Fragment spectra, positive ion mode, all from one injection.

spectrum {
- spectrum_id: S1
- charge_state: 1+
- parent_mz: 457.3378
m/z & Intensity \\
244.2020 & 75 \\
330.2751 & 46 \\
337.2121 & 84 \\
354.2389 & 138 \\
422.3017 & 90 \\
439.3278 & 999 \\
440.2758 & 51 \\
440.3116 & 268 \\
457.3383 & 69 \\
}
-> Likely formula C23H44N4O5 ([M+H]+, ion C23H45N4O5+). It comes off at 34.5 min.
Peak assignments: m/z 244.2020 C12H26N3O2+; m/z 330.2751 C17H36N3O3+; m/z 354.2389 C18H32N3O4+; m/z 422.3017 C23H40N3O4+ (H2O + NH3 lost); m/z 439.3278 C23H43N4O4+ (H2O lost); m/z 440.3116 C23H42N3O5+ (NH3 lost); m/z 457.3383 C23H45N4O5+ precursor

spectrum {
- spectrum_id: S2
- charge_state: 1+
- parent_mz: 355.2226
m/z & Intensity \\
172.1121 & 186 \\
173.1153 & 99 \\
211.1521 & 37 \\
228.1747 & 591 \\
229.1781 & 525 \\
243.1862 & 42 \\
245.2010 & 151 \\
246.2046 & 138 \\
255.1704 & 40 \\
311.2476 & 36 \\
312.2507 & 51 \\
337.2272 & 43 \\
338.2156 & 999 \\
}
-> Ion formula probably C18H31N2O5+. This ion alone may not settle the call. It comes off at 34.5 min.

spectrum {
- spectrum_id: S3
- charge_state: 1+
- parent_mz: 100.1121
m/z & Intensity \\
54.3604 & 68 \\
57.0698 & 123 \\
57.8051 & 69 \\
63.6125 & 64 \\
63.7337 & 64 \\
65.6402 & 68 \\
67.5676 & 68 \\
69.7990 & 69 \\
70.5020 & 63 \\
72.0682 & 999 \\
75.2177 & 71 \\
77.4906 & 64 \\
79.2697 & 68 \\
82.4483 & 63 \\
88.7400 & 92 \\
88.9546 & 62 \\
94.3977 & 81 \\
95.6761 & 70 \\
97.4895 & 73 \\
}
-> The ion is C6H14N+. Some main peaks are unassigned, so the spectrum may be mixed. It comes off at 32.8 min.

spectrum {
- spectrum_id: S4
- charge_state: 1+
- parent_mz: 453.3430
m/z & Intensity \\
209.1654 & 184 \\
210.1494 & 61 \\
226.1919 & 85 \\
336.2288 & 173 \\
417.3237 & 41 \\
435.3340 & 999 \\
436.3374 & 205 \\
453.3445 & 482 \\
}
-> [M+H]+ of C24H44N4O4; best candidate, uncertain: O=C1CCCCC(=O)NCCCCCCNC(=O)CCCCC(=O)NCCCCCCN1. Likely class: Lactams. It comes off at 33.9 min.
Peak assignments: m/z 209.1654 C12H21N2O+; m/z 210.1494 C12H20NO2+; m/z 226.1919 C12H24N3O+; m/z 336.2288 C18H30N3O3+; m/z 417.3237 C24H41N4O2+ (2 H2O lost); m/z 435.3340 C24H43N4O3+ (H2O lost); m/z 453.3445 C24H45N4O4+ precursor
Possible structures for C24H44N4O4 [M+H]+ (probability): O=C1CCCCC(=O)NCCCCCCNC(=O)CCCCC(=O)NCCCCCCN1, p=65%; O=C1CCCCCNC(=O)CCCCCNC(=O)CCCCCNC(=O)CCCCCN1, p=8%; other, p=27%

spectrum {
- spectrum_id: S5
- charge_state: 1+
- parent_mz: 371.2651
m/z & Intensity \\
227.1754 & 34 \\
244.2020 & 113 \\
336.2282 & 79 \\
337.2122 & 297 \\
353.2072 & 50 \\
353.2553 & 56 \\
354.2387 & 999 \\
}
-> [M+H]+ of C18H34N4O4; a weak lead is N'-[6-[(6-amino-6-oxohexanoyl)amino]hexyl]hexanediamide, NC(=O)CCCCC(=O)NCCCCCCNC(=O)CCCCC(N)=O or something close to it. It comes off at 33.6 min.
Peak assignments: m/z 244.2020 C12H26N3O2+; m/z 336.2282 C18H30N3O3+ (H2O + NH3 lost); m/z 353.2553 C18H33N4O3+ (H2O lost); m/z 354.2387 C18H32N3O4+ (NH3 lost)
Possible structures for C18H34N4O4 [M+H]+ (probability): N'-[6-[(6-amino-6-oxohexanoyl)amino]hexyl]hexanediamide, NC(=O)CCCCC(=O)NCCCCCCNC(=O)CCCCC(N)=O, p=23%; other, p=77%

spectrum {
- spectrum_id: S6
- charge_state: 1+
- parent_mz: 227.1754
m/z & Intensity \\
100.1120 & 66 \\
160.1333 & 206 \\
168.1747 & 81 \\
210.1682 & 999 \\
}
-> Ion formula probably C12H23N2O2+. May be an in-source fragment. Some main peaks are unassigned, so the spectrum may be mixed. It comes off at 34.0 min.

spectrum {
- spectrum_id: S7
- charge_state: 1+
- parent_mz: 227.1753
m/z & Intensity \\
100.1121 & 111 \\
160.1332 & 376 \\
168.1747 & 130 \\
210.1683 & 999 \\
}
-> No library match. Formula: undetermined. By mass alone: 168.1747 C11H22N+, 100.1121 C6H14N+. It comes off at 33.4 min.

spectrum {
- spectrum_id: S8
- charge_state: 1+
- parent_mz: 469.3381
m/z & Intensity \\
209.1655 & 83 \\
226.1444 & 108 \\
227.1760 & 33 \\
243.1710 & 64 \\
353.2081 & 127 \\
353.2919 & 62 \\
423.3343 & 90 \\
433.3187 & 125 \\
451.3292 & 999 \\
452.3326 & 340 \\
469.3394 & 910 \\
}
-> Likely formula C24H44N4O5 ([M+H]+, ion C24H45N4O5+). It comes off at 34.0 min.
Peak assignments: m/z 209.1655 C12H21N2O+; m/z 226.1444 C12H20NO3+; m/z 243.1710 C12H23N2O3+; m/z 353.2081 C18H29N2O5+; m/z 353.2919 C19H37N4O2+; m/z 423.3343 C23H43N4O3+ (CH2O2 lost); m/z 433.3187 C24H41N4O3+ (2 H2O lost); m/z 451.3292 C24H43N4O4+ (H2O lost); m/z 469.3394 C24H45N4O5+ precursor
Possible structures for C24H44N4O5 [M+H]+ (probability): O=C1CCCCC(=O)NCCCCCCNC(=O)CC(O)CCC(=O)NCCCCCCN1 (in silico), p=9%; O=C1CCCCC(=O)NCCCCCCNC(=O)C(O)CCCC(=O)NCCCCCCN1 (in silico), p=3%; O=C1CCCCC(=O)NCCCCC(O)CNC(=O)CCCCC(=O)NCCCCCCN1 (in silico), p=3%; other, p=85%

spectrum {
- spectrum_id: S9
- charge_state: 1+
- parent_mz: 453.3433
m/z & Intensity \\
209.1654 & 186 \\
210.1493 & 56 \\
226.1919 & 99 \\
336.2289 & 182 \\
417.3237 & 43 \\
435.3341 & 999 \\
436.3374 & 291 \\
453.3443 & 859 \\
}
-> [M+H]+ of C24H44N4O4; best candidate, uncertain: O=C1CCCCC(=O)NCCCCCCNC(=O)CCCCC(=O)NCCCCCCN1. Likely class: Lactams. It comes off at 34.4 min.
Peak assignments: m/z 209.1654 C12H21N2O+; m/z 210.1493 C12H20NO2+; m/z 226.1919 C12H24N3O+; m/z 336.2289 C18H30N3O3+; m/z 417.3237 C24H41N4O2+ (2 H2O lost); m/z 435.3341 C24H43N4O3+ (H2O lost); m/z 453.3443 C24H45N4O4+ precursor
Possible structures for C24H44N4O4 [M+H]+ (probability): O=C1CCCCC(=O)NCCCCCCNC(=O)CCCCC(=O)NCCCCCCN1, p=65%; O=C1CCCCCNC(=O)CCCCCNC(=O)CCCCCNC(=O)CCCCCN1, p=8%; other, p=27%

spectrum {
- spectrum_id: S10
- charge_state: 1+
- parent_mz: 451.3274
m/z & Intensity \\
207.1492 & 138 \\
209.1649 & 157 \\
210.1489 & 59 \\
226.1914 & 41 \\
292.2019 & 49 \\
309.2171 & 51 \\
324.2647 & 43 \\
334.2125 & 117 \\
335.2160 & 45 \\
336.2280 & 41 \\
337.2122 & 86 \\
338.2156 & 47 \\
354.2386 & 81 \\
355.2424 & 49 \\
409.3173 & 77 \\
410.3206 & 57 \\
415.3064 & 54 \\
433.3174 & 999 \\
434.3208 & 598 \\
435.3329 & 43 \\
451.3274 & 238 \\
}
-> Likely formula C24H42N4O4 ([M+H]+, ion C24H43N4O4+). It comes off at 33.2 min.
Peak assignments: m/z 207.1492 C12H19N2O+; m/z 209.1649 C12H21N2O+; m/z 210.1489 C12H20NO2+; m/z 226.1914 C12H24N3O+; m/z 292.2019 C16H26N3O2+; m/z 309.2171 C17H29N2O3+; m/z 324.2647 C18H34N3O2+; m/z 334.2125 C18H28N3O3+; m/z 336.2280 C18H30N3O3+; m/z 337.2122 C18H29N2O4+; m/z 354.2386 C18H32N3O4+ (C6H11N lost); m/z 409.3173 C22H41N4O3+ (C2H2O lost); m/z 415.3064 C24H39N4O2+ (2 H2O lost); m/z 433.3174 C24H41N4O3+ (H2O lost); m/z 451.3274 C24H43N4O4+ precursor
Possible structures for C24H42N4O4 [M+H]+ (probability): O=C1CC=CCC(=O)NCCCCCCNC(=O)CCCCC(=O)NCCCCCCN1 (in silico), p=10%; other, p=90%

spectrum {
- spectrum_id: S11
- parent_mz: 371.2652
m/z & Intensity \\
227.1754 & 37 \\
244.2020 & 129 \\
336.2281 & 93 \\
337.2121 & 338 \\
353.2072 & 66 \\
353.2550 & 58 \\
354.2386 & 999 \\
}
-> [M+H]+ of C18H34N4O4; a weak lead is N'-[6-[(6-amino-6-oxohexanoyl)amino]hexyl]hexanediamide, NC(=O)CCCCC(=O)NCCCCCCNC(=O)CCCCC(N)=O or something close to it. It comes off at 34.2 min.
Peak assignments: m/z 244.2020 C12H26N3O2+; m/z 336.2281 C18H30N3O3+ (H2O + NH3 lost); m/z 353.2550 C18H33N4O3+ (H2O lost); m/z 354.2386 C18H32N3O4+ (NH3 lost)
Possible structures for C18H34N4O4 [M+H]+ (probability): N'-[6-[(6-amino-6-oxohexanoyl)amino]hexyl]hexanediamide, NC(=O)CCCCC(=O)NCCCCCCNC(=O)CCCCC(N)=O, p=23%; other, p=77%

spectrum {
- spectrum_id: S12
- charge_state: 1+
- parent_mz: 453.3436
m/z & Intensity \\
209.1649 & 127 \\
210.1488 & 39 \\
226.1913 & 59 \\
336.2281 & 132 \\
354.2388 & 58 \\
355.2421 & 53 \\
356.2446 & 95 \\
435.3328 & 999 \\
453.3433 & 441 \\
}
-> [M+H]+ of C24H44N4O4; best candidate, uncertain: O=C1CCCCC(=O)NCCCCCCNC(=O)CCCCC(=O)NCCCCCCN1. Likely class: Lactams. It comes off at 32.2 min.
Peak assignments: m/z 209.1649 C12H21N2O+; m/z 226.1913 C12H24N3O+; m/z 336.2281 C18H30N3O3+; m/z 354.2388 C18H32N3O4+ (C6H13N lost); m/z 435.3328 C24H43N4O3+ (H2O lost); m/z 453.3433 C24H45N4O4+ precursor
Possible structures for C24H44N4O4 [M+H]+ (probability): O=C1CCCCC(=O)NCCCCCCNC(=O)CCCCC(=O)NCCCCCCN1, p=62%; O=C1CCCCCNC(=O)CCCCCNC(=O)CCCCCNC(=O)CCCCCN1, p=8%; other, p=30%

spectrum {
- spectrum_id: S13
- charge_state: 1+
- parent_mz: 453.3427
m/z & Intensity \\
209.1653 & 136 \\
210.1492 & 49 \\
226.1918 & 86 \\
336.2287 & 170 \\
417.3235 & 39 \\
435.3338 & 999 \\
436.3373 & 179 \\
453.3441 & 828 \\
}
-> [M+H]+ of C24H44N4O4; best candidate, uncertain: O=C1CCCCC(=O)NCCCCCCNC(=O)CCCCC(=O)NCCCCCCN1. Likely class: Lactams. It comes off at 34.9 min.
Peak assignments: m/z 209.1653 C12H21N2O+; m/z 210.1492 C12H20NO2+; m/z 226.1918 C12H24N3O+; m/z 336.2287 C18H30N3O3+; m/z 435.3338 C24H43N4O3+ (H2O lost); m/z 453.3441 C24H45N4O4+ precursor
Possible structures for C24H44N4O4 [M+H]+ (probability): O=C1CCCCC(=O)NCCCCCCNC(=O)CCCCC(=O)NCCCCCCN1, p=65%; O=C1CCCCCNC(=O)CCCCCNC(=O)CCCCCNC(=O)CCCCCN1, p=8%; other, p=27%

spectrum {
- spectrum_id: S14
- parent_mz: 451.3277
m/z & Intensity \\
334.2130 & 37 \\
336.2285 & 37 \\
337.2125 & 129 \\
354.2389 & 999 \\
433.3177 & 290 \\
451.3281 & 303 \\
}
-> Ion formula probably C24H43N4O4+. It comes off at 33.8 min.
Peak assignments: m/z 337.2125 C18H29N2O4+; m/z 354.2389 C18H32N3O4+ (C6H11N lost); m/z 433.3177 C24H41N4O3+ (H2O lost); m/z 451.3281 C24H43N4O4+ precursor
Possible structures for C24H42N4O4 [M+H]+ (probability): O=C1CCCCC(=O)NCCCCCCNC(=O)CCCCC(=O)NCCCCC=CN1 (in silico), p=12%; other, p=88%

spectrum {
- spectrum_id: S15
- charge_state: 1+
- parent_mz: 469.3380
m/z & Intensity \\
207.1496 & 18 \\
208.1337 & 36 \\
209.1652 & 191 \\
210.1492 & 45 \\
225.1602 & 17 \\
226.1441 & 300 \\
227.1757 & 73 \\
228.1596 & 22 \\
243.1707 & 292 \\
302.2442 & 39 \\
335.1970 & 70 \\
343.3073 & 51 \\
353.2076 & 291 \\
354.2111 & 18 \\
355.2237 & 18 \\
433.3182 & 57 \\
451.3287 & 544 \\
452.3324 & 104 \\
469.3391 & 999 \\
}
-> Likely formula C24H44N4O5 ([M+H]+, ion C24H45N4O5+). It comes off at 33.4 min.
Peak assignments: m/z 208.1337 C12H18NO2+; m/z 209.1652 C12H21N2O+; m/z 210.1492 C12H20NO2+; m/z 226.1441 C12H20NO3+; m/z 227.1757 C12H23N2O2+; m/z 228.1596 C12H22NO3+; m/z 243.1707 C12H23N2O3+; m/z 302.2442 C15H32N3O3+; m/z 343.3073 C18H39N4O2+; m/z 353.2076 C18H29N2O5+; m/z 433.3182 C24H41N4O3+ (2 H2O lost); m/z 451.3287 C24H43N4O4+ (H2O lost); m/z 469.3391 C24H45N4O5+ precursor
Possible structures for C24H44N4O5 [M+H]+ (probability): O=C1CCCCC(=O)NCCCCCCNC(=O)CC(O)CCC(=O)NCCCCCCN1 (in silico), p=9%; O=C1CCCCC(=O)NCCCCCCNC(=O)C(O)CCCC(=O)NCCCCCCN1 (in silico), p=3%; O=C1CCCCC(=O)NCCCCC(O)CNC(=O)CCCCC(=O)NCCCCCCN1 (in silico), p=3%; other, p=85%

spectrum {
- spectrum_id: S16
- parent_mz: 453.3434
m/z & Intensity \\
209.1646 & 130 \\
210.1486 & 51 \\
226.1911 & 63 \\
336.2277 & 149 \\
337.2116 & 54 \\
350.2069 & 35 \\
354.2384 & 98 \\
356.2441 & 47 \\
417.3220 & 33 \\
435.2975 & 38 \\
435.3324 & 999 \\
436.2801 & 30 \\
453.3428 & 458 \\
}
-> [M+H]+ of C24H44N4O4; best candidate, uncertain: O=C1CCCCC(=O)NCCCCCCNC(=O)CCCCC(=O)NCCCCCCN1. Likely class: Lactams. It comes off at 32.7 min.
Peak assignments: m/z 209.1646 C12H21N2O+; m/z 210.1486 C12H20NO2+; m/z 226.1911 C12H24N3O+; m/z 336.2277 C18H30N3O3+; m/z 337.2116 C18H29N2O4+; m/z 354.2384 C18H32N3O4+ (C6H13N lost); m/z 435.3324 C24H43N4O3+ (H2O lost); m/z 453.3428 C24H45N4O4+ precursor
Possible structures for C24H44N4O4 [M+H]+ (probability): O=C1CCCCC(=O)NCCCCCCNC(=O)CCCCC(=O)NCCCCCCN1, p=62%; O=C1CCCCCNC(=O)CCCCCNC(=O)CCCCCNC(=O)CCCCCN1, p=8%; other, p=30%

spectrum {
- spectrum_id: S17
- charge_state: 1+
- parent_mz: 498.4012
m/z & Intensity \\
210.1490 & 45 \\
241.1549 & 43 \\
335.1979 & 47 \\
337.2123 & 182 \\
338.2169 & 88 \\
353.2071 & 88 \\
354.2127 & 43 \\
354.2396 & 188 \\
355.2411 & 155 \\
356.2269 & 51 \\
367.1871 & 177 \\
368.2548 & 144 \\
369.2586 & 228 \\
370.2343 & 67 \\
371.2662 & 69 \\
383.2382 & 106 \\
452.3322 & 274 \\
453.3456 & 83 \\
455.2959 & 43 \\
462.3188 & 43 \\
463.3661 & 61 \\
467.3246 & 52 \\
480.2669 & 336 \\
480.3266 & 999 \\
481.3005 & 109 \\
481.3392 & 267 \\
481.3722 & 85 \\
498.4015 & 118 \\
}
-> The ion is C26H52N5O4+. A better scan would help confirm this. Some main peaks are unassigned, so the spectrum may be mixed. It comes off at 33.8 min.

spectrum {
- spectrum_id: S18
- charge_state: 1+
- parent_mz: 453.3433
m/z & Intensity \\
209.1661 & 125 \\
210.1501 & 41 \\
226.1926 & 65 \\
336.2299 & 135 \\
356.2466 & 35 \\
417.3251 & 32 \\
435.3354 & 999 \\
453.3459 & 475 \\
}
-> [M+H]+ of C24H44N4O4; best candidate, uncertain: O=C1CCCCC(=O)NCCCCCCNC(=O)CCCCC(=O)NCCCCCCN1. It comes off at 33.3 min.
Peak assignments: m/z 209.1661 C12H21N2O+; m/z 210.1501 C12H20NO2+; m/z 435.3354 C24H43N4O3+ (H2O lost); m/z 453.3459 C24H45N4O4+ precursor
Possible structures for C24H44N4O4 [M+H]+ (probability): O=C1CCCCC(=O)NCCCCCCNC(=O)CCCCC(=O)NCCCCCCN1, p=64%; O=C1CCCCCNC(=O)CCCCCNC(=O)CCCCCNC(=O)CCCCCN1, p=8%; other, p=28%

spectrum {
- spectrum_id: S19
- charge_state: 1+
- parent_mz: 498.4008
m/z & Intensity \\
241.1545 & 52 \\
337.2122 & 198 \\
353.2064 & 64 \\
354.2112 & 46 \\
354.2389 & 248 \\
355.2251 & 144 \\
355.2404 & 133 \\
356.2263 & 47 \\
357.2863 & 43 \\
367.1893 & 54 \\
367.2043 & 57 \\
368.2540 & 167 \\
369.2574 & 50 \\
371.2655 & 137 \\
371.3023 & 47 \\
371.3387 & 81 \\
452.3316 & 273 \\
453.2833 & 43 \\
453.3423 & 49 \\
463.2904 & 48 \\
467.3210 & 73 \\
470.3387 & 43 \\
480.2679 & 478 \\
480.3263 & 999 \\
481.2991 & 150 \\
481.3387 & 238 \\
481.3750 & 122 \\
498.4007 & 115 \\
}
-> Ion formula probably C26H52N5O4+. A better scan would help confirm this. Some main peaks are unassigned, so the spectrum may be mixed. It comes off at 33.3 min.

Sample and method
Source given for the study: environmental samples
Mass spectrometer: LTQ Orbitrap Velos Pro
Treatment: DBNPA biocide
Time: day 0
Material: stream water
Setting: East Elk stream
Microcosm type: abiotic
Health: hydraulic fracturing unimpacted
Study: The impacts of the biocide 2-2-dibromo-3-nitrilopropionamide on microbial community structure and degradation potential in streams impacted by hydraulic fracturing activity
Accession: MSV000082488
